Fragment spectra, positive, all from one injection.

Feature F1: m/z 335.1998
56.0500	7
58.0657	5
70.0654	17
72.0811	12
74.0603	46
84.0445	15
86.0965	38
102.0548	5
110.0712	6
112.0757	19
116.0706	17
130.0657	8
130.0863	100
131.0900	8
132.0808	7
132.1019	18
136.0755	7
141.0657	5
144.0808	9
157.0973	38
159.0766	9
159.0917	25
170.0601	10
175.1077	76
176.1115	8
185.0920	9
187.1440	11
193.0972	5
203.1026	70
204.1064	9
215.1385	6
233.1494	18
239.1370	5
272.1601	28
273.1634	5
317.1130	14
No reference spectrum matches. Candidate ion formulas, none certain: C15H31N2O4S+ (score 0.31, explains 91%). Fragments with one fitting formula: 159.0917 C10H11N2+, 144.0808 C10H10N+, 132.0808 C9H10N+, 130.0657 C9H8N+, 116.0706 C5H10NO2+, 86.0965 C5H12N+, 84.0445 C4H6NO+, 74.0603 C3H8NO+, 72.0811 C4H10N+, 70.0654 C4H8N+, 56.0500 C3H6N+. Often a marker: 159.0917 (tryptophan immonium), 86.0965 (leucine or isoleucine immonium), 70.0654 (proline immonium); isomers are possible. RT = 1.1 min

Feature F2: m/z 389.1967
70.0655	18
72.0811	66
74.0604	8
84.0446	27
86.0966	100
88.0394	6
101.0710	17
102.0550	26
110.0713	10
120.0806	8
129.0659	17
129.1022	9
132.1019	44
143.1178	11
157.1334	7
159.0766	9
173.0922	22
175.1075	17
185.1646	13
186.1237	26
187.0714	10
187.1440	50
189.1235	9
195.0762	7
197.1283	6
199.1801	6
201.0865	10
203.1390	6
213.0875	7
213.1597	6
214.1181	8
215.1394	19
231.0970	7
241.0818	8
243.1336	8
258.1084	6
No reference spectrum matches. Formula: undetermined. Fragments with one fitting formula: 129.0659 C5H9N2O2+, 102.0550 C4H8NO2+, 101.0710 C4H9N2O+, 88.0394 C3H6NO2+, 86.0966 C5H12N+, 84.0446 C4H6NO+, 74.0604 C3H8NO+, 72.0811 C4H10N+, 70.0655 C4H8N+. Often a marker: 86.0966 (leucine or isoleucine immonium), 84.0446 (glutamate or glutamine fragment), 70.0655 (proline immonium); isomers are possible. RT = 1.4 min

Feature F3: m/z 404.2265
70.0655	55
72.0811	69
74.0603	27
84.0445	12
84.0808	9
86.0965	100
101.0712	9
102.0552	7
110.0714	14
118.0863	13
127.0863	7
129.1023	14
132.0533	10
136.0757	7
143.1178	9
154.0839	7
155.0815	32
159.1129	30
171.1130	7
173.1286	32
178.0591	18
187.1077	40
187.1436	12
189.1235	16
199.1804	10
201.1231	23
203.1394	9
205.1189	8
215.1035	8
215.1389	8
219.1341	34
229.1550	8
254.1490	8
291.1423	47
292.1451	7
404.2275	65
Tentatively CCC(C)C(NC(=O)C(Cc1cnc[nH]1)NC(=O)C(N)CC(C)C)C(=O)O or a related isomer (C18H31N5O4, [M+Na]+). Likely class: Polypeptides. Another ion of the same compound would help confirm this. RT = 1.6 min.
Assigned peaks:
- 404.2275 = precursor
- 291.1423 = C12H20N4NaO3+
- 254.1490 = C12H20N3O3+
- 219.1341 = C9H19N2O4+
- 215.1389 = C10H19N2O3+
- 201.1231 = C9H17N2O3+
- 199.1804 = C11H23N2O+
- 189.1235 = C8H17N2O3+
- 187.1436 = C9H19N2O2+
- 187.1077 = C8H15N2O3+
- 178.0591 = C6H9N3NaO2+
- 173.1286 = C8H17N2O2+
- 171.1130 = C8H15N2O2+
- 159.1129 = C7H15N2O2+
- 155.0815 = C7H11N2O2+
- 154.0839 = C6H13NNaO2+
- 143.1178 = C7H15N2O+
- 136.0757 = C8H10NO+
- 132.0533 = C5H7N3Na+
- 129.1023 = C6H13N2O+
- 127.0863 = C6H11N2O+
- 118.0863 = C5H12NO2+
- 110.0714 = C5H8N3+
- 102.0552 = C4H8NO2+
- 101.0712 = C4H9N2O+
- 86.0965 = C5H12N+
- 84.0808 = C5H10N+
- 84.0445 = C4H6NO+
- 74.0603 = C3H8NO+
- 72.0811 = C4H10N+
- 70.0655 = C4H8N+

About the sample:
Sample origin: Mus musculus
MS platform: Q Exactive
Method: C18 UHPLC, Q Exactive, positive mode
Material: feces
Strain: C57BL/6N
Study: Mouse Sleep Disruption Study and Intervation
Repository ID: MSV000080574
